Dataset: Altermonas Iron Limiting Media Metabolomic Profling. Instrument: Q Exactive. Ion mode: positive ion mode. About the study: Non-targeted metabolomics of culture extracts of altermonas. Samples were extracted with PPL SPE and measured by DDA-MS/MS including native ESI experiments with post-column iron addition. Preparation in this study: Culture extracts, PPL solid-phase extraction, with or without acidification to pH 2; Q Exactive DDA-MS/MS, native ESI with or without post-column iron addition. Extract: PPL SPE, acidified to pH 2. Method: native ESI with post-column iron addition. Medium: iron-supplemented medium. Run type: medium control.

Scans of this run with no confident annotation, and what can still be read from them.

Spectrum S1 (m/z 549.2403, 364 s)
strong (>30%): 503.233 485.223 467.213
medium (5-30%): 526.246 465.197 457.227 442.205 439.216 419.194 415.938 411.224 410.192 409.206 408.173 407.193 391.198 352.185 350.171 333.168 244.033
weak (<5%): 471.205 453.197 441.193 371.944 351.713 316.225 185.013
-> Precursor loses CH2O2 to 503.233, CH2O2 + H2O to 485.223.

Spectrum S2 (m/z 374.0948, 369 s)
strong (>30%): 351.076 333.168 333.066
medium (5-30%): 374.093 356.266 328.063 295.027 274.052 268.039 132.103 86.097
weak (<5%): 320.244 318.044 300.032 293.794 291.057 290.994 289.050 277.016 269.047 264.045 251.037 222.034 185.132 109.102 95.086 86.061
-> By mass alone: 132.103 C6H14NO2+, 86.097 C5H12N+.

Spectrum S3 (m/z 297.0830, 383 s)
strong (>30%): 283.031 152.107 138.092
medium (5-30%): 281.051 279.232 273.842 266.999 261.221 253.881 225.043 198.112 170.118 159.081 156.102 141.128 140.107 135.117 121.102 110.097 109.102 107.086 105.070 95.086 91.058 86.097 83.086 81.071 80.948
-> By mass alone: 156.102 C8H14NO2+, 140.107 C8H14NO+, 138.092 C8H12NO+, 110.097 C7H12N+, 107.086 C8H11+, 105.070 C8H9+, 95.086 C7H11+, 86.097 C5H12N+, 83.086 C6H11+, 81.071 C6H9+.

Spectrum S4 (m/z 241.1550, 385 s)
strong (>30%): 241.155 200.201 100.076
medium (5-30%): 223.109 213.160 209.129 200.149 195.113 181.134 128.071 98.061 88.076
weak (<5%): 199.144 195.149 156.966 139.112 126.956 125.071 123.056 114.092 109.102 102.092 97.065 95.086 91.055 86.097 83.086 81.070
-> C12H21N2O3+; most likely C12H20N2O3 as [M+H]+. No structure assigned.

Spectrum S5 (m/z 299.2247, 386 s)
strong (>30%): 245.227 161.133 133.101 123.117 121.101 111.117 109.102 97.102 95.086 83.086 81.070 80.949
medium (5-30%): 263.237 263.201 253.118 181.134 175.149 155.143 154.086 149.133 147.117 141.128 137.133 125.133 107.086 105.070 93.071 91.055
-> By mass alone: 149.133 C11H17+, 137.133 C10H17+, 125.133 C9H17+, 123.117 C9H15+, 121.101 C9H13+, 111.117 C8H15+, 109.102 C8H13+, 107.086 C8H11+, 97.102 C7H13+, 95.086 C7H11+, 93.071 C7H9+, 91.055 C7H7+, 83.086 C6H11+, 81.070 C6H9+.

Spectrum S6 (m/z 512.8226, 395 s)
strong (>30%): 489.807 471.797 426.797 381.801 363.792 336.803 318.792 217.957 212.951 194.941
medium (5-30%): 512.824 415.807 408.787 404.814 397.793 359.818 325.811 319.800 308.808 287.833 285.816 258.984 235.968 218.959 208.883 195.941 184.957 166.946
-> Likely inorganic or metal-containing ion.

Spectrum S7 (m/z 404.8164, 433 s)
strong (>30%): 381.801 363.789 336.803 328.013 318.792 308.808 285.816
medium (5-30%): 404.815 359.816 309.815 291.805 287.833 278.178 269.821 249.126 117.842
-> Likely inorganic or metal-containing ion.

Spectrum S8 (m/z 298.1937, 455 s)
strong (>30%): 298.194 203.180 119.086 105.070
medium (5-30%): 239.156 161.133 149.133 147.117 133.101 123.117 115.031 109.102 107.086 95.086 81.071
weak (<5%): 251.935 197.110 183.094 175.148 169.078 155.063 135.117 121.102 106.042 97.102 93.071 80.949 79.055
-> By mass alone: 161.133 C12H17+, 149.133 C11H17+, 147.117 C11H15+, 133.101 C10H13+, 123.117 C9H15+, 119.086 C9H11+, 109.102 C8H13+, 107.086 C8H11+, 105.070 C8H9+, 95.086 C7H11+, 81.071 C6H9+.

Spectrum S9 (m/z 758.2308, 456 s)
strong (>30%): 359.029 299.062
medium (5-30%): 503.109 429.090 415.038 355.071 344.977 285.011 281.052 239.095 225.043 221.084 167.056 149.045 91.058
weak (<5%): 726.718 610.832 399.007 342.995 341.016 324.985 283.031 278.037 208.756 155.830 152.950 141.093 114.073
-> Likely siloxane background ion.

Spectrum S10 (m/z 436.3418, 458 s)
strong (>30%): 149.024 [C8H5O3+]
medium (5-30%): 395.304 [C23H41NO4+•] 167.034 [C8H7O4+]
weak (<5%): 394.301 362.284 113.133 80.948
-> C26H46NO4+; most likely C26H42O4 as [M+NH4]+. No structure assigned. Class: Benzene and substituted derivatives.
Ranked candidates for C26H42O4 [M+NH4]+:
0.10 Dinonyl phthalate, CCCCCCCCCOC(=O)c1ccccc1C(=O)OCCCCCCCCC
0.03 dinonan-2-yl benzene-1,3-dicarboxylate, CCCCCCCC(C)OC(=O)c1cccc(C(=O)OC(C)CCCCCCC)c1
0.03 Di(2,6-dimethyl-4-heptyl) phthalate, CC(C)CC(CC(C)C)OC(=O)c1ccccc1C(=O)OC(CC(C)C)CC(C)C
0.84 something else

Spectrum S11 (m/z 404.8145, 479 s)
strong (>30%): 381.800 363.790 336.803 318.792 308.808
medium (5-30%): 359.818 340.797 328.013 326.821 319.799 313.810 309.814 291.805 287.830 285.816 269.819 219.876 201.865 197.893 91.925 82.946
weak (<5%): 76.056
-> Likely inorganic or metal-containing ion.

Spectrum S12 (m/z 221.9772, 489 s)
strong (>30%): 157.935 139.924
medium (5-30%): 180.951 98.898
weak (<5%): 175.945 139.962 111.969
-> Likely inorganic or metal-containing ion.

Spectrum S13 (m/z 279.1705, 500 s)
strong (>30%): 120.081 [C8H10N+] 86.097 [C5H12N+]
medium (5-30%): 279.171 [C15H23N2O3+ (precursor)] 166.086 [C9H12NO2+] 149.024 [C8H5O3+]
weak (<5%): 233.165 166.048 136.076 132.103 103.055
-> [M+H]+ of C15H22N2O3; probably H-Leu-Phe-OH, CC(C)CC(N)C(=O)NC(Cc1ccccc1)C(=O)O or a near isomer. Class: Carboxylic acids and derivatives.
Ranked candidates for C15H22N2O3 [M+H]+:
0.31 H-Leu-Phe-OH, CC(C)CC(N)C(=O)NC(Cc1ccccc1)C(=O)O
0.06 H-Ile-Phe, CCC(C)C(N)C(=O)NC(Cc1ccccc1)C(=O)O
0.63 something else

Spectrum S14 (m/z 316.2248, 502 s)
strong (>30%): 199.145 [C10H19N2O2+] 171.149 [C9H19N2O+]
medium (5-30%): 217.155 [C10H21N2O3+ loss of C5H9NO]
weak (<5%): 293.125 275.139 251.865 215.193 185.130 173.130 157.134 138.079 129.103 118.087 116.071 93.126 86.097 [C5H12N+] 80.949
-> [M+H]+ of C15H29N3O4; a weak lead is CC(C)C(N)C(=O)NC(C(=O)NC(C(=O)O)C(C)C)C(C)C or something close to it.
Ranked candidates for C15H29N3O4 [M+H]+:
0.42 CC(C)C(N)C(=O)NC(C(=O)NC(C(=O)O)C(C)C)C(C)C
0.58 something else

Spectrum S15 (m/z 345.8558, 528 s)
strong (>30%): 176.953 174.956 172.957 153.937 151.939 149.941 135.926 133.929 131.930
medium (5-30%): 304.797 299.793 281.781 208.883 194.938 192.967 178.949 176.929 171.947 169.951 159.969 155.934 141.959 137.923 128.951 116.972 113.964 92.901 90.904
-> Likely inorganic or metal-containing ion.
